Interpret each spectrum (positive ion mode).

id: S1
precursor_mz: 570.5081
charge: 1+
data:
- [95.085, 9, "C7H11+"]
- [97.101, 4, "C7H13+"]
- [107.085, 5, "C8H11+"]
- [109.101, 7, "C8H13+"]
- [119.085, 7, "C9H11+"]
- [121.101, 7, "C9H13+"]
- [123.117, 5, "C9H15+"]
- [133.101, 8, "C10H13+"]
- [135.117, 5, "C10H15+"]
- [147.117, 4, "C11H15+"]
- [245.226, 16, "C18H29+"]
- [250.252, 10, "C17H32N+"]
- [262.252, 97, "C18H32N+"]
- [263.236, 20, "C18H31O+"]
- [268.263, 5, "C17H34NO+"]
- [272.258, 16, "C16H34NO2+"]
- [280.263, 100, "C18H34NO+"]
- [298.273, 58, "C18H36NO2+"]
- [316.284, 9, "C18H38NO3+"]
- [516.476, 6, "C34H62NO2+ (loss of 3 H2O)"]
- [534.487, 38, "C34H64NO3+ (loss of 2 H2O)"]
- [552.497, 76, "C34H66NO4+ (loss of H2O)"]
Result: C34H68NO5+; most likely C34H67NO5 as [M+H]+. No structure assigned. (p = 0.97). tR 1098 s.

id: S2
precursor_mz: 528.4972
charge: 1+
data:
- [95.085, 3]
- [109.101, 2]
- [240.268, 3]
- [252.268, 24, "C17H34N+"]
- [258.242, 12, "C15H32NO2+"]
- [266.283, 3]
- [270.278, 32, "C17H36NO+"]
- [283.262, 100, "C18H35O2+"]
- [284.294, 3]
- [492.476, 10, "C32H62NO2+ (loss of 2 H2O)"]
- [510.487, 81, "C32H64NO3+ (loss of H2O)"]
- [528.501, 6, "precursor"]
Result: Tentatively the lipid Cer 32:0;O3 (C32H65NO4, [M+H]+). (p = 0.62). tR 1100 s.

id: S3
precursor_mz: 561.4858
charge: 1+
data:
- [93.069, 8, "C7H9+"]
- [95.085, 36, "C7H11+"]
- [97.101, 21, "C7H13+"]
- [107.085, 8, "C8H11+"]
- [109.101, 20, "C8H13+"]
- [111.116, 15, "C8H15+"]
- [121.101, 31, "C9H13+"]
- [123.116, 16, "C9H15+"]
- [135.117, 31, "C10H15+"]
- [137.132, 11, "C10H17+"]
- [149.132, 13, "C11H17+"]
- [151.148, 4, "C11H19+"]
- [153.127, 6, "C10H17O+"]
- [163.148, 7, "C12H19+"]
- [177.163, 4, "C13H21+"]
- [219.210, 8, "C16H27+"]
- [233.226, 6, "C17H29+"]
- [237.221, 17, "C16H29O+"]
- [251.236, 16, "C17H31O+"]
- [355.273, 5]
- [543.472, 6]
- [561.485, 100, "precursor"]
Result: Tentative composition C36H65O4+. tR 1100 s.

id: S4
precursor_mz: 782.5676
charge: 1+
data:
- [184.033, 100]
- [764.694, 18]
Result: Tentative composition C44H81NO8P+. A better scan would help confirm this. tR 1101 s.

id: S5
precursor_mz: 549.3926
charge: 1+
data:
- [109.101, 2]
- [135.117, 4, "C10H15+"]
- [219.101, 4]
- [235.096, 10, "C13H15O4+"]
- [273.148, 2]
- [275.163, 2]
- [285.148, 10, "C18H21O3+"]
- [289.143, 4, "C17H21O4+"]
- [291.158, 25, "C17H23O4+"]
- [339.195, 2]
- [341.210, 22, "C22H29O3+"]
- [345.206, 3]
- [357.205, 100, "C22H29O4+"]
- [359.222, 3]
- [407.257, 3]
- [411.251, 4]
- [413.268, 7, "C26H37O4+"]
- [425.267, 16, "C27H37O4+"]
- [463.319, 2]
- [465.335, 3]
- [481.330, 12, "C31H45O4+ (loss of C5H8)"]
Result: Tentative composition C36H53O4+. (p = 0.79). tR 1102 s.

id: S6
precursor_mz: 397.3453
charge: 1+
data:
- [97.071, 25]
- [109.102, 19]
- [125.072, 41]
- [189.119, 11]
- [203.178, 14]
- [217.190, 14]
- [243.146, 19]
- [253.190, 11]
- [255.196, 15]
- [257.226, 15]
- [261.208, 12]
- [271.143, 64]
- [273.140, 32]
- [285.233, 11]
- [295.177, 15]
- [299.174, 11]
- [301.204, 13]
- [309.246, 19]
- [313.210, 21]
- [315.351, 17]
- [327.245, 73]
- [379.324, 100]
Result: Tentative composition C28H45O+. Much of the strong signal is not assigned to this ion. tR 1102 s.

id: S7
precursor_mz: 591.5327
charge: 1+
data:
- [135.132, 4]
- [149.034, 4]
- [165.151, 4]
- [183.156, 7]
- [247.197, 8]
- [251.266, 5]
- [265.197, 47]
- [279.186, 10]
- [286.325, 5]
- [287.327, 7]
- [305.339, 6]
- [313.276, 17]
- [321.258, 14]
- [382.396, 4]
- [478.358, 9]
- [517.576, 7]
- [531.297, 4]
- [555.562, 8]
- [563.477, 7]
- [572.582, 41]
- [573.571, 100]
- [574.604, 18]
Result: Ion formula C38H71O4+; adduct and structure open. A better scan would help confirm this. tR 1106 s.

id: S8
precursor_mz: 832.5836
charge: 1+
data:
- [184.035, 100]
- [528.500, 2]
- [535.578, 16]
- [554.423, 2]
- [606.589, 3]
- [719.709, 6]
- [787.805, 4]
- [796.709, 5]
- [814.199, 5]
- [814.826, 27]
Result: Tentative composition C48H83NO8P+. A better scan would help confirm this. tR 1112 s.

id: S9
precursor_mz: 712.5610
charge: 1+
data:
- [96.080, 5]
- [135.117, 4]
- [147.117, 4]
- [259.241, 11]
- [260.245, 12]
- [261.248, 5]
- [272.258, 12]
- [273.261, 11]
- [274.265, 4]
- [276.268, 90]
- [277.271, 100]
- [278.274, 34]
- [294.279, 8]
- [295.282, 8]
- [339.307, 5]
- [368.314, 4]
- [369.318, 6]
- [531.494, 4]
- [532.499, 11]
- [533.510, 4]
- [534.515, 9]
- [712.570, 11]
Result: Tentative composition C41H76NO8+. The selected precursor is its M+2 isotope peak. tR 1115 s.

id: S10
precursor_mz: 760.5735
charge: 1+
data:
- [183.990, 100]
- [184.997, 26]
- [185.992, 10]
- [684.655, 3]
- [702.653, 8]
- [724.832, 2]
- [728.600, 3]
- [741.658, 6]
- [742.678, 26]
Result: Tentative composition C42H81NO8P+. The selected precursor is its M+2 isotope peak. tR 1116 s.

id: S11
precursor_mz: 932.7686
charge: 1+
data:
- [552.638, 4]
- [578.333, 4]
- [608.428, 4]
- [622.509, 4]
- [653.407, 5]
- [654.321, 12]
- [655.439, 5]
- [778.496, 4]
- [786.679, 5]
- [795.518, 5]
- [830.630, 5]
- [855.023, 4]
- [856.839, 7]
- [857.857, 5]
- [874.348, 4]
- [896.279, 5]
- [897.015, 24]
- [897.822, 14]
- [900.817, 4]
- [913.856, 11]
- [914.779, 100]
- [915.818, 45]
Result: Tentative composition C60H102NO6+. Much of the strong signal is not assigned to this ion. tR 1117 s.

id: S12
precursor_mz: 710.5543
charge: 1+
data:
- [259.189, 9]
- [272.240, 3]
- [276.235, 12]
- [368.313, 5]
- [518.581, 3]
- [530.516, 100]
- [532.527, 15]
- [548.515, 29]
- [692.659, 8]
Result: Tentative composition C41H76NO8+. A better scan would help confirm this. tR 1119 s.

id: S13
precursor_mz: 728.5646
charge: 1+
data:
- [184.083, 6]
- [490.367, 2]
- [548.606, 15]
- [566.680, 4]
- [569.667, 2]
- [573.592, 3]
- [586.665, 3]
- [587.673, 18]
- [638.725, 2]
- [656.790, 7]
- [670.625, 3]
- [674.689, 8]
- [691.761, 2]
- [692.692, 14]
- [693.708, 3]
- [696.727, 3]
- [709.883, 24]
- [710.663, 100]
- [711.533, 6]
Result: Tentative composition C41H78NO9+. A better scan would help confirm this. Much of the strong signal is not assigned to this ion. tR 1119 s.

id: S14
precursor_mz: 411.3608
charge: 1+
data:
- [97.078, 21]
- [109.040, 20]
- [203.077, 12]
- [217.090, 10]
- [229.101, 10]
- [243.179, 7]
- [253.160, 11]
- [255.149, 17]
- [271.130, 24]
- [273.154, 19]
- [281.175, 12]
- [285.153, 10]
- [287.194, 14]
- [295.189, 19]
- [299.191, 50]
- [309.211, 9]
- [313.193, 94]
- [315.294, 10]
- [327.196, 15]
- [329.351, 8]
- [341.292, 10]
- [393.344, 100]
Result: Tentative composition C29H47O+. Much of the strong signal is not assigned to this ion. tR 1124 s.

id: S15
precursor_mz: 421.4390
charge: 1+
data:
- [95.085, 100, "C7H11+"]
- [97.101, 55, "C7H13+"]
- [99.080, 5, "C6H11O+"]
- [109.101, 93, "C8H13+"]
- [111.116, 37, "C8H15+"]
- [113.096, 9, "C7H13O+"]
- [123.117, 54, "C9H15+"]
- [125.132, 12, "C9H17+"]
- [127.111, 8, "C8H15O+"]
- [137.132, 25, "C10H17+"]
- [141.127, 7, "C9H17O+"]
- [151.148, 14, "C11H19+"]
- [155.143, 8, "C10H19O+"]
- [165.163, 10, "C12H21+"]
- [169.159, 5, "C11H21O+"]
- [179.179, 6, "C13H23+"]
- [183.174, 6, "C12H23O+"]
- [193.194, 3]
- [207.211, 4]
- [221.227, 4]
- [235.241, 4]
- [403.429, 30, "C29H55+ (loss of H2O)"]
Result: C29H57O+; most likely C29H56O as [M+H]+. No structure assigned. (p = 0.80). tR 1125 s.
Chance of each structure for C29H56O [M+H]+: nonacos-10-en-2-one, CCCCCCCCCCCCCCCCCCC=CCCCCCCCC(C)=O: 0.18 | none of these: 0.82

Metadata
Source given for the study: soil microbial community
Acquired on: LTQ Orbitrap Velos Pro
Preparation in this study: Soil extracted with MPLEx (chloroform/methanol/water); lipid layer analysed by reversed-phase LC-MS/MS (CSH C18, 34 min gradient) on an LTQ Orbitrap Velos Pro, positive mode, HCD and CID.
Method: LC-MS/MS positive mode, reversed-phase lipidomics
Material: arid grassland soil
Treatment: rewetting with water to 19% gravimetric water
Time: 180 min after wet-up
Project: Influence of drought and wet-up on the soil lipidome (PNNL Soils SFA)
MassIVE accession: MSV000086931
